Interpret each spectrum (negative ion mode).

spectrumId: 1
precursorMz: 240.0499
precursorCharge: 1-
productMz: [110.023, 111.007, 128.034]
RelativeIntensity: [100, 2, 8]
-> The ion is C10H10NO6-. A better scan would help confirm this. It comes off at 12.6 min. CE 35.

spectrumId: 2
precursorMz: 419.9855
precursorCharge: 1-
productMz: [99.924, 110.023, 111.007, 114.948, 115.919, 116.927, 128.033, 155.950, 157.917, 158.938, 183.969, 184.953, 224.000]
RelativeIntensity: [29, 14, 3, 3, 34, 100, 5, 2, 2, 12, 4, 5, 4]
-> Likely inorganic or metal-containing ion. Estimated probability 0.80. It comes off at 12.6 min. CE 35.

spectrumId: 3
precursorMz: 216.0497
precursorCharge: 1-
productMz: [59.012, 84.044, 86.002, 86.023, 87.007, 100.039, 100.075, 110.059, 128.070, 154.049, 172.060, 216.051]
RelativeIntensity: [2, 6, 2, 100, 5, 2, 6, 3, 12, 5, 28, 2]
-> Ion C8H10NO6-, likely [M-H]- of C8H11NO6; structure open. It comes off at 12.6 min. CE 35.

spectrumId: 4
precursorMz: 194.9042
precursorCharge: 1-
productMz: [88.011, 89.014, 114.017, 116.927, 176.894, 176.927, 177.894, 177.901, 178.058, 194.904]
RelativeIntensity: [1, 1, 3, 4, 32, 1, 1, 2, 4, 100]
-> Likely inorganic or metal-containing ion. Estimated probability 0.80. It comes off at 12.7 min. CE 35.

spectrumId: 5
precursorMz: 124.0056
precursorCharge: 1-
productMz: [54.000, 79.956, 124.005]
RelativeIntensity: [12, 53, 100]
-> Likely inorganic or metal-containing ion. Estimated probability 0.80. It comes off at 12.8 min. CE 35.

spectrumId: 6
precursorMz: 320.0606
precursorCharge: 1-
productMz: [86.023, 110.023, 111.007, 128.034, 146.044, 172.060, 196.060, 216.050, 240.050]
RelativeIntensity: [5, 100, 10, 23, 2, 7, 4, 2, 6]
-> Best ion formula, uncertain: C11H14NO10-. Another ion of the same compound would help confirm this. It comes off at 12.8 min. CE 35.

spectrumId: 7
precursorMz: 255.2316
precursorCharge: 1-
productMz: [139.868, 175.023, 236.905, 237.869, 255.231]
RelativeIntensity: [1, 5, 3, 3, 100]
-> Best ion formula, uncertain: C16H31O2-. It comes off at 12.8 min. CE 35.

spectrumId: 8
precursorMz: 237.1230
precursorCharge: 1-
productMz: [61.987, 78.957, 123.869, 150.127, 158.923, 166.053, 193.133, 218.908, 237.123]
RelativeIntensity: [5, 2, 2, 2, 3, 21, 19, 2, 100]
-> Best ion formula, uncertain: C12H17N2O3-. A better scan would help confirm this. It comes off at 12.8 min. CE 35.

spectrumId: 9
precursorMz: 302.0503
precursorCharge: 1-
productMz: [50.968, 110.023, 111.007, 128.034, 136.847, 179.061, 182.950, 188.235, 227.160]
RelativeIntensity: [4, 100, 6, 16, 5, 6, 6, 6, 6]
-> The ion is C11H12NO9-. Another ion of the same compound would help confirm this. It comes off at 13.0 min. CE 35.

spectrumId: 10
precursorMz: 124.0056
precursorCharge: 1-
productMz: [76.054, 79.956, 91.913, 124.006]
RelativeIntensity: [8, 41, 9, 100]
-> Likely inorganic or metal-containing ion. A better scan would help confirm this. Estimated probability 0.77. It comes off at 13.2 min. CE 35.

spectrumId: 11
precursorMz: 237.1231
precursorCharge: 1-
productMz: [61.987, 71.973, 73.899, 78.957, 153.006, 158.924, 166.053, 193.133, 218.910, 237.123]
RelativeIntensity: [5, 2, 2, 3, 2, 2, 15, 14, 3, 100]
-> Best ion formula, uncertain: C12H17N2O3-. A better scan would help confirm this. It comes off at 13.2 min. CE 35.

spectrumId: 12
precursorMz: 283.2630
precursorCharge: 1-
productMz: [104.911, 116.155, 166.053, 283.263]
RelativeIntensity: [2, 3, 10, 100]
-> The ion is C18H35O2-. It comes off at 13.3 min. CE 35.

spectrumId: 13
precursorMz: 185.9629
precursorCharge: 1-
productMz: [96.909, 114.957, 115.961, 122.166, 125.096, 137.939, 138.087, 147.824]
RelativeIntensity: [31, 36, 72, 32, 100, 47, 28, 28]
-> Likely inorganic or metal-containing ion. Estimated probability 0.80. It comes off at 13.3 min. CE 35.

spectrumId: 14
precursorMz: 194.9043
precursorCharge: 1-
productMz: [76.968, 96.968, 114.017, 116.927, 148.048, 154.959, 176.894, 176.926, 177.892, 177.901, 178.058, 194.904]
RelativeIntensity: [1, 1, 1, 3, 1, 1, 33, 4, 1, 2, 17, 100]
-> Likely inorganic or metal-containing ion. Estimated probability 0.80. It comes off at 13.4 min. CE 35.

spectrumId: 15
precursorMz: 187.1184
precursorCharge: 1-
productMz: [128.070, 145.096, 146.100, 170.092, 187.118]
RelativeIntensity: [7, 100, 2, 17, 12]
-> [M-H]- of C7H16N4O2; best candidate, uncertain: Homoarginine, N=C(N)NCCCCC(N)C(=O)O. Much of the strong signal is not assigned to this ion. It comes off at 13.6 min. CE 35.

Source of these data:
Organism or sample type: Mus musculus
Mass spectrometer: Thermo Q Exactive Orbitrap
Preparation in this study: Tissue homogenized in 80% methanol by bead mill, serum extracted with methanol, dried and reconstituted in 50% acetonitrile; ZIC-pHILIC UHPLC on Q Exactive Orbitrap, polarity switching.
Health: normal pregnancy (euglycemic)
Genotype: wild type dam
Material: fetal brain
Time: embryonic day 15
Treatment: 13C-glucose infusion of dam for 3 hours
Dataset: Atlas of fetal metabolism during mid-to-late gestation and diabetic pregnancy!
